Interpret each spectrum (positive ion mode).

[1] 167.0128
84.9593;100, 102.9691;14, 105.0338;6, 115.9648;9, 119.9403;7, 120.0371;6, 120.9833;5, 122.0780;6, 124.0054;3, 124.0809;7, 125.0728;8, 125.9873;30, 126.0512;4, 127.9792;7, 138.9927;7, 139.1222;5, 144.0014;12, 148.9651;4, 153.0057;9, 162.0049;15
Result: Reads as inorganic or metal-containing ion. (p = 0.80). Eluted at 4.8 min.

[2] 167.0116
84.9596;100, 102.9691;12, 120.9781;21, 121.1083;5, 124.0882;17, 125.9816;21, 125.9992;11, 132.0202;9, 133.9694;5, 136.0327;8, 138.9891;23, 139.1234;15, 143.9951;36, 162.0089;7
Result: Reads as inorganic or metal-containing ion. (p = 0.80). Eluted at 4.8 min.

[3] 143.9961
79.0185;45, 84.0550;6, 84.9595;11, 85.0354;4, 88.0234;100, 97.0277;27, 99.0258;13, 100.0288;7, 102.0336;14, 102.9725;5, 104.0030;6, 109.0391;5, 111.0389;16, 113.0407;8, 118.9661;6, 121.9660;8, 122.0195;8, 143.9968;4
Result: Small ions: 79.0185 C5H3O+. Eluted at 4.8 min.

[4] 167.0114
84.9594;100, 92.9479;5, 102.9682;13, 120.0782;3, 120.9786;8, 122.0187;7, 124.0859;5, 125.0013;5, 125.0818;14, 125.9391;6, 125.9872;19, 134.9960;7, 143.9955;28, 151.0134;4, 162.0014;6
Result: Reads as inorganic or metal-containing ion. (p = 0.80). Eluted at 4.8 min.

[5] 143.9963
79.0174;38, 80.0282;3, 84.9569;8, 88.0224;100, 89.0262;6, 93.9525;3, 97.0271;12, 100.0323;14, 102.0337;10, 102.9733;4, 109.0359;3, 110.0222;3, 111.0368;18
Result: Small ions: 79.0174 C5H3O+. Eluted at 4.8 min.

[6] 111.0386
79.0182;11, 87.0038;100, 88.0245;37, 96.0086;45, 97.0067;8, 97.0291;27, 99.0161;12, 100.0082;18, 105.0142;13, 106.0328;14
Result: Unassigned. Eluted at 5.0 min.

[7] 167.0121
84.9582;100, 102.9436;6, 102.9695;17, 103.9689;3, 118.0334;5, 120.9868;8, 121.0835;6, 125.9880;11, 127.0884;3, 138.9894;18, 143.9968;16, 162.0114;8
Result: Reads as inorganic or metal-containing ion. (p = 0.80). Eluted at 5.3 min.

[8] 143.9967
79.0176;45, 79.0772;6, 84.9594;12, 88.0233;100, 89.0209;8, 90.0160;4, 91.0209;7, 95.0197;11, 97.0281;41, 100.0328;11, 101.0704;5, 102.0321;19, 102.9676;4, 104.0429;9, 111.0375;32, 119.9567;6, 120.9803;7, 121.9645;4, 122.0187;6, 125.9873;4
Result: Small ions: 79.0176 C5H3O+. Eluted at 5.3 min.

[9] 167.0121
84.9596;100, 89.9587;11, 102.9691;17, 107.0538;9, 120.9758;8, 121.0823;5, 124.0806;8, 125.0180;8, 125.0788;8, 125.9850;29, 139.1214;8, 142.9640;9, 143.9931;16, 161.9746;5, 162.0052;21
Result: Reads as inorganic or metal-containing ion. (p = 0.80). Eluted at 5.3 min.

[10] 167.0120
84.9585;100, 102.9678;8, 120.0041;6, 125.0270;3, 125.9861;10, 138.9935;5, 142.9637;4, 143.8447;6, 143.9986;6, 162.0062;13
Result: Reads as inorganic or metal-containing ion. (p = 0.80). Eluted at 5.8 min.

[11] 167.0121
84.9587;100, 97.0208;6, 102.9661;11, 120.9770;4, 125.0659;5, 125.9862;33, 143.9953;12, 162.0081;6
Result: Reads as inorganic or metal-containing ion. (p = 0.80). Eluted at 5.8 min.

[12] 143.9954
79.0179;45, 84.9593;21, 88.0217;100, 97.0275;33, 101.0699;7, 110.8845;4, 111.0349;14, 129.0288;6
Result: Small ions: 79.0179 C5H3O+. Eluted at 5.8 min.

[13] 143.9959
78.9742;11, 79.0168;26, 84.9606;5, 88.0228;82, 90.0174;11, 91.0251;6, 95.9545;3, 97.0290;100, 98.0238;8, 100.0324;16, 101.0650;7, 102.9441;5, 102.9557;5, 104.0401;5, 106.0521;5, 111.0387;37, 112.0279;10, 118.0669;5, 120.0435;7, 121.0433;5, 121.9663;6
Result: Small ions: 97.0290 C5H5O2+. Eluted at 5.9 min.

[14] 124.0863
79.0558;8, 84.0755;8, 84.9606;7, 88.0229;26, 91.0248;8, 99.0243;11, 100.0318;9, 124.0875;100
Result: Ion formula probably C6H10N3+. A better scan would help confirm this. Eluted at 6.0 min.

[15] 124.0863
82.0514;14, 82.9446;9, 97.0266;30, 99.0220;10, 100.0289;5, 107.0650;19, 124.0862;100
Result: Ion formula probably C6H10N3+. A better scan would help confirm this. Eluted at 6.1 min.

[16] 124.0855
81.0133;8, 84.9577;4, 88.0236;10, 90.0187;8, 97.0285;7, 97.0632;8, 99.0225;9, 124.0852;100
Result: Reads as inorganic or metal-containing ion. A better scan would help confirm this. (p = 0.55). Eluted at 6.1 min.

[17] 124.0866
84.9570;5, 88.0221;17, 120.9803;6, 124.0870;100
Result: Ion formula probably C6H10N3+. Eluted at 6.1 min.

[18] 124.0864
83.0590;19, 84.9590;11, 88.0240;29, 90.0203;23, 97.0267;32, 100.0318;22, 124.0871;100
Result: Ion formula probably C6H10N3+. A better scan would help confirm this. Eluted at 6.2 min.

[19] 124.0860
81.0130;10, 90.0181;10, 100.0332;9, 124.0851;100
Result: Ion formula probably C6H10N3+. A better scan would help confirm this. Eluted at 6.2 min.

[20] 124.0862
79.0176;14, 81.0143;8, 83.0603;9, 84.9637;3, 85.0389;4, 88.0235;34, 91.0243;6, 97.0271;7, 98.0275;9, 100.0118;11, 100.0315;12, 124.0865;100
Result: Ion formula probably C6H10N3+. A better scan would help confirm this. Eluted at 6.2 min.

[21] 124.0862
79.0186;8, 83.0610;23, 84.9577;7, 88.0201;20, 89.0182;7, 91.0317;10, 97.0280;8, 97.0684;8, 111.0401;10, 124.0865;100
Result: The ion is C6H10N3+. A better scan would help confirm this. Eluted at 6.2 min.

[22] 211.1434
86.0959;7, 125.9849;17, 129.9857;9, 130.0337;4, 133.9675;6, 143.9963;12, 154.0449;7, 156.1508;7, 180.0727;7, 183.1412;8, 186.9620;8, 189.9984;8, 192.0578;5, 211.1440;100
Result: The ion is C11H19N2O2+. A better scan would help confirm this. Eluted at 6.3 min.

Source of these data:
Source given for the study: Homo sapiens
Instrument: maXis
This injection: material: culture supernatant; setting: anaerobic; extract: SPE, 100% methanol elution; medium: tryptic soy broth; method: C18 reverse phase, positive ESI, maXis Impact HD; strain: Propionibacterium acnes HL005PA3
Title: HMP cultures full set
